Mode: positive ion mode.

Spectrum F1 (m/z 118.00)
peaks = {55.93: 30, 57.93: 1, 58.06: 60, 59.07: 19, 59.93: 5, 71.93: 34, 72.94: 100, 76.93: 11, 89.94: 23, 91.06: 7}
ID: Reads as inorganic or metal-containing ion. A better scan would help confirm this. (p = 0.78). RT = 408 s

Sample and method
Acquired on: ABI Sciex 5600 TripleTOF
Study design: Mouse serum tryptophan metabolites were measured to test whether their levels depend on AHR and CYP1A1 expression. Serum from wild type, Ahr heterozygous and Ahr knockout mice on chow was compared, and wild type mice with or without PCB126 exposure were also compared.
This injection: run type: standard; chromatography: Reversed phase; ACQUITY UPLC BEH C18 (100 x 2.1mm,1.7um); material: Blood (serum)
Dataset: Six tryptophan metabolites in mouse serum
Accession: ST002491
